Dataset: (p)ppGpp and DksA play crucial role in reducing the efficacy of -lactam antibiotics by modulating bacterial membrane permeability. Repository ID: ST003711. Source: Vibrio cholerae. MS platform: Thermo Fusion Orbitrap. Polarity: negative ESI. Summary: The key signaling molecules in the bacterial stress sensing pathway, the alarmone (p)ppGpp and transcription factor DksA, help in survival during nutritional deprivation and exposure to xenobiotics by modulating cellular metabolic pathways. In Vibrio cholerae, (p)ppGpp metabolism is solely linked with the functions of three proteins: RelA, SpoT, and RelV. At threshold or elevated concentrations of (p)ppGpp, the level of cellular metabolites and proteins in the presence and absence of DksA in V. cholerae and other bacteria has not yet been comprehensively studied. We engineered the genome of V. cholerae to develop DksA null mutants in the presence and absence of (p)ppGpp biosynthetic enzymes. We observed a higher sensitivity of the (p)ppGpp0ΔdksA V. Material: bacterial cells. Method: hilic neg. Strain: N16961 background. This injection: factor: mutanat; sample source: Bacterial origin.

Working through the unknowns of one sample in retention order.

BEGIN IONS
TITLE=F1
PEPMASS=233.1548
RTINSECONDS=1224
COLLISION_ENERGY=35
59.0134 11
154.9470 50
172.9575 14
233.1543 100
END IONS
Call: Ion formula C15H21O2-; adduct and structure open. A better scan would help confirm this.

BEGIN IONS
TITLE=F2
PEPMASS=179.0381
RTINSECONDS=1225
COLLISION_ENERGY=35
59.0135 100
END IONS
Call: C6H11O4S-; most likely C6H12O4S as [M-H]-. No structure assigned. A better scan would help confirm this. (p = 0.83).
Peak formulas, by exact mass: 59.0135 C2H3O2-

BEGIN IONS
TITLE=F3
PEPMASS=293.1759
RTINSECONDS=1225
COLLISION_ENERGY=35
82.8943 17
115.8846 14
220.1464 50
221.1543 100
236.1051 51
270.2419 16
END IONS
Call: Ranked ion formulas (unconfirmed): C17H25O4-, score 0.85. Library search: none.

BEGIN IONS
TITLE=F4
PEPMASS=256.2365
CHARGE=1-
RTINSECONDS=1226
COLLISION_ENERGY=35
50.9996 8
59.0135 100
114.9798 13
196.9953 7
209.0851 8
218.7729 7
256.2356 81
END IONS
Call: Ion formula C16H31O2-; adduct and structure open. The selected precursor is its M+1 isotope peak. (p = 0.94)

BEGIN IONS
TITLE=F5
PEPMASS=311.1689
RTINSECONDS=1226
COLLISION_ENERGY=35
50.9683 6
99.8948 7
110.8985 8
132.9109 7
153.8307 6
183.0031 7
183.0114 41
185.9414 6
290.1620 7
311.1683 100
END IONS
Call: [M-H]- of C17H28O3S; a weak lead is C11-LAS, CCCCCCC(CCCC)c1ccc(S(=O)(=O)O)cc1 or something close to it.

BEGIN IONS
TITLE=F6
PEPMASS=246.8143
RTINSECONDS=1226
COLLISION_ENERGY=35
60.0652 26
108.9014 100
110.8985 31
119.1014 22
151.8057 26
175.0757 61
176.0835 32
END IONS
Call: Reads as inorganic or metal-containing ion. A better scan would help confirm this. (p = 0.78)

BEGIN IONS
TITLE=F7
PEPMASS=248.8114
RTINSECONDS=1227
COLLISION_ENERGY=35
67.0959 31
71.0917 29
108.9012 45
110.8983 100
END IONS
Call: Reads as inorganic or metal-containing ion. (p = 0.65)

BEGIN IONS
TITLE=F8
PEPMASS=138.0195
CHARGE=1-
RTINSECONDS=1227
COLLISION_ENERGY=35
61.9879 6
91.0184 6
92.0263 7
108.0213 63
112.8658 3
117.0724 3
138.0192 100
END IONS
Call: C6H4NO3-; most likely C6H5NO3 as [M-H]-. No structure assigned.

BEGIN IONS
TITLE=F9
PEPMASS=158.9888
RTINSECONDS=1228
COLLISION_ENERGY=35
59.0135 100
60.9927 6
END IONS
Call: Ranked ion formulas (unconfirmed): C3H8ClO3S-, score 0.17. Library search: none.

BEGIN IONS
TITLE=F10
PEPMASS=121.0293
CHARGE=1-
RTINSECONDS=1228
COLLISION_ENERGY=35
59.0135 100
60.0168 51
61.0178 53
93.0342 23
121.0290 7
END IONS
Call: C7H5O2-; most likely C7H6O2 as [M-H]-. No structure assigned.

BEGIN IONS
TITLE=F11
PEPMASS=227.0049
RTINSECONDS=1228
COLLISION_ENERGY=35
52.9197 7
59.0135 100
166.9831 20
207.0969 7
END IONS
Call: Ion formula probably C6H11O5S2-. A better scan would help confirm this. (p = 0.69) The spectrum may be mixed.
Peak formulas, by exact mass: 166.9831 C4H7O3S2- loss of C2H4O2; 59.0135 C2H3O2-

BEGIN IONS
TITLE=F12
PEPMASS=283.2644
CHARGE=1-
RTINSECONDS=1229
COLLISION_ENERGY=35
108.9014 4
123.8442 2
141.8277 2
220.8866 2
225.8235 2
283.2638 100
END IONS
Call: Ion formula probably C18H35O2-.

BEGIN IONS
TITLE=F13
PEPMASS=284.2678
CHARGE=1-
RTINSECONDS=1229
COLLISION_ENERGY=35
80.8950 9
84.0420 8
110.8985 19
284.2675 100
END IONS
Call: Ion formula probably C18H35O2-. The selected precursor is its M+1 isotope peak.

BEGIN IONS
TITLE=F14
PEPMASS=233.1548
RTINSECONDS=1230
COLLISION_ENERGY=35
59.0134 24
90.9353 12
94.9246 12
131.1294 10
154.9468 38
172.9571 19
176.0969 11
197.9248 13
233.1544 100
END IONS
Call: Ion formula probably C15H21O2-. A better scan would help confirm this.

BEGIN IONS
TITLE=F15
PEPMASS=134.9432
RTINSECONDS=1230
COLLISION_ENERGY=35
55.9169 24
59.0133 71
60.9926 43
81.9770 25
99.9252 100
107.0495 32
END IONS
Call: No formula scored well. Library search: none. The spectrum may be mixed.

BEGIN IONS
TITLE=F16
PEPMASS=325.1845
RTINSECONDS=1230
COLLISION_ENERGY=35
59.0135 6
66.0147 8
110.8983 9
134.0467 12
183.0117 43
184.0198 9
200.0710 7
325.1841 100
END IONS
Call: C18H29O3S-; most likely C18H30O3S as [M-H]-. No structure assigned. Class: Benzene and substituted derivatives. (p = 0.80).
Ranked candidates for C18H30O3S [M-H]-: 4-dodecan-3-ylbenzenesulfonic acid, CCCCCCCCCC(CC)c1ccc(S(=O)(=O)O)cc1: 14%; 4-dodecan-2-ylbenzenesulfonic acid, CCCCCCCCCCC(C)c1ccc(S(=O)(=O)O)cc1: 8%; Dodecylbenzenesulfonic acid, CCCCCCCCCCCCc1ccc(S(=O)(=O)O)cc1: 6%; 4-dodecan-4-ylbenzenesulfonic acid, CCCCCCCCC(CCC)c1ccc(S(=O)(=O)O)cc1: 4%; 4-dodecan-5-ylbenzenesulfonic acid, CCCCCCCC(CCCC)c1ccc(S(=O)(=O)O)cc1: 4%; not listed: 64%
Peak formulas, by exact mass: 325.1841 C18H29O3S- precursor; 184.0198 C8H8O3S-•; 183.0117 C8H7O3S-; 59.0135 C2H3O2-

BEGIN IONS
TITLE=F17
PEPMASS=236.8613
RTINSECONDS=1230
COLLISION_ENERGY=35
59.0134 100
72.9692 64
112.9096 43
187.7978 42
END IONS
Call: Reads as inorganic or metal-containing ion. (p = 0.65)

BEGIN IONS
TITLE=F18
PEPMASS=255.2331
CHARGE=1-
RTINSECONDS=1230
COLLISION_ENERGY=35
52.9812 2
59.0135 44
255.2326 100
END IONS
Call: Ion formula probably C16H31O2-. (p = 0.88).
Ranked candidates for C16H32O2 [M-H]-: tetradecan-2-yl acetate, CCCCCCCCCCCCC(C)OC(C)=O: 9%; Tetradecyl acetate, CCCCCCCCCCCCCCOC(C)=O: 7%; tetradecan-6-yl acetate, CCCCCCCCC(CCCCC)OC(C)=O: 5%; tetradecan-7-yl acetate, CCCCCCCC(CCCCCC)OC(C)=O: 5%; not listed: 74%
Peak formulas, by exact mass: 255.2326 C16H31O2- precursor; 59.0135 C2H3O2-

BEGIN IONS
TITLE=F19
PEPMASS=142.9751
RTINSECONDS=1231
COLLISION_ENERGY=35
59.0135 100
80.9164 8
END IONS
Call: Ion formula probably C2H4ClO5-. This ion alone may not settle the call. (p = 0.71) The spectrum may be mixed.

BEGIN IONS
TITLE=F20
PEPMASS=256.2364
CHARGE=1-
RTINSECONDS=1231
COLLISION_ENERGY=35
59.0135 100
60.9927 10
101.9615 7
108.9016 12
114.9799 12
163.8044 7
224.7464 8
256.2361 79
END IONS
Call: C16H31O2-; most likely C16H32O2 as [M-H]-. No structure assigned. The selected precursor is its M+1 isotope peak. (p = 0.81)

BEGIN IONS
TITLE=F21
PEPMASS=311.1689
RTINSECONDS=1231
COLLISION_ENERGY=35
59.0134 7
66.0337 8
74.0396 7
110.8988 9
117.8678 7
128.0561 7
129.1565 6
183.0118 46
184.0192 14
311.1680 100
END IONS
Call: C17H27O3S-; most likely C17H28O3S as [M-H]-. No structure assigned. Class: Benzene and substituted derivatives. A better scan would help confirm this. (p = 0.93).
Ranked candidates for C17H28O3S [M-H]-: 4-undecan-3-ylbenzenesulfonic acid, CCCCCCCCC(CC)c1ccc(S(=O)(=O)O)cc1: 12%; 4-undecan-6-ylbenzenesulfonic acid, CCCCCC(CCCCC)c1ccc(S(=O)(=O)O)cc1: 10%; C11-LAS, CCCCCCC(CCCC)c1ccc(S(=O)(=O)O)cc1: 6%; 4-undecan-2-ylbenzenesulfonic acid, CCCCCCCCCC(C)c1ccc(S(=O)(=O)O)cc1: 6%; not listed: 66%
Peak formulas, by exact mass: 311.1680 C17H27O3S- precursor; 184.0192 C8H8O3S-•; 183.0118 C8H7O3S-; 59.0134 C2H3O2-

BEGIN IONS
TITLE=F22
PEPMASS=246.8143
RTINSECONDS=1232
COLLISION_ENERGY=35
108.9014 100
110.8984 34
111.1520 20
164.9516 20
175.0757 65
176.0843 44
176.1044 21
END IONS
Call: Reads as inorganic or metal-containing ion. A better scan would help confirm this. (p = 0.78)

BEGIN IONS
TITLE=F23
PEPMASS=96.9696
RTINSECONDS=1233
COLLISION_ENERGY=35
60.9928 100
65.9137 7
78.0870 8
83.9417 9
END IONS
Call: Ion formula probably CH2ClO3-. A better scan would help confirm this. (p = 0.88).
Ranked candidates: Carbonic acid, O=C(O)O as [M+Cl]-: 20%; chloromethanetriol, OC(O)(O)Cl as [M-H]-: 9%; not listed: 71%
Peak formulas, by exact mass: 60.9928 CHO3- loss of HCl

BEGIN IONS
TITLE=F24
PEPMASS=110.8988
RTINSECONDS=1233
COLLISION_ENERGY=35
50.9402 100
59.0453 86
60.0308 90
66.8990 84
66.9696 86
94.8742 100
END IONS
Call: Reads as inorganic or metal-containing ion. (p = 0.65)

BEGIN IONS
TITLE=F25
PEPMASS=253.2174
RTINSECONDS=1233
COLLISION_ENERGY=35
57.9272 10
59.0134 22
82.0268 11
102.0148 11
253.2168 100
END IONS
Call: Ion formula probably C16H29O2-.

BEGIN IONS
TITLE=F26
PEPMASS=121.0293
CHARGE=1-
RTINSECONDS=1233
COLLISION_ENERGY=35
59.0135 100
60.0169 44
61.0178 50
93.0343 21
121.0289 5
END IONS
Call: C7H5O2-; most likely C7H6O2 as [M-H]-. No structure assigned.

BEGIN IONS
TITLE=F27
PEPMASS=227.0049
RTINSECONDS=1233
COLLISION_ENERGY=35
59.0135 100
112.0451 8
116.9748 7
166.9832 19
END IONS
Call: Ion formula probably C6H11O5S2-. A better scan would help confirm this. (p = 0.69) The spectrum may be mixed.
Peak formulas, by exact mass: 166.9832 C4H7O3S2- loss of C2H4O2; 59.0135 C2H3O2-

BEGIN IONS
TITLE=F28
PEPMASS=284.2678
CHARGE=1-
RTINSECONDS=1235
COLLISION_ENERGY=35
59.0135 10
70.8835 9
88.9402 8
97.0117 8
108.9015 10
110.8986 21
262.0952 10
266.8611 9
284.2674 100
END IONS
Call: Ion formula probably C18H35O2-. The selected precursor is its M+1 isotope peak.

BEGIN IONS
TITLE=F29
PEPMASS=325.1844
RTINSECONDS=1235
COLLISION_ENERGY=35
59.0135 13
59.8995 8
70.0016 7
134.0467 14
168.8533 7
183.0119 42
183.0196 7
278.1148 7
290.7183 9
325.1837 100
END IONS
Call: Ion formula C18H29O3S-; adduct and structure open. A better scan would help confirm this.

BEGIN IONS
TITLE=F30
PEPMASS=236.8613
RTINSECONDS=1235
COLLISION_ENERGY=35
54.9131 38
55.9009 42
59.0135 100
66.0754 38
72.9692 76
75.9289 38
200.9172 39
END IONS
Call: Reads as inorganic or metal-containing ion. (p = 0.65)

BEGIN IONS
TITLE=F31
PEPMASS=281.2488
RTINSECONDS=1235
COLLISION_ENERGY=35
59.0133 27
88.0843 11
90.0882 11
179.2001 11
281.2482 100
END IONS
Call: Ion formula probably C18H33O2-.

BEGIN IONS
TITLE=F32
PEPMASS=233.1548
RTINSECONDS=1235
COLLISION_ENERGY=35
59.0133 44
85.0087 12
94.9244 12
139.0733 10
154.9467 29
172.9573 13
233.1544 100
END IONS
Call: Ion formula C15H21O2-; adduct and structure open. A better scan would help confirm this.

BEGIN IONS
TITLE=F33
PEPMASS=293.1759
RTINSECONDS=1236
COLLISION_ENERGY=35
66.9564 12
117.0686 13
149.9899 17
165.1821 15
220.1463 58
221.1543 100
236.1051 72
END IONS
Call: Ranked ion formulas (unconfirmed): C17H25O4-, score 0.84. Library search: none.

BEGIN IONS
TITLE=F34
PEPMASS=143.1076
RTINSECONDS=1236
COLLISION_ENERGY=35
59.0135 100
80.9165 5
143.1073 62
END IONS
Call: C8H15O2-; most likely C8H16O2 as [M-H]-. No structure assigned. (p = 0.74).
Ranked candidates for C8H16O2 [M-H]-: Hexyl acetate, CCCCCCOC(C)=O: 25%; not listed: 75%
Peak formulas, by exact mass: 143.1073 C8H15O2- precursor; 59.0135 C2H3O2- loss of C6H12
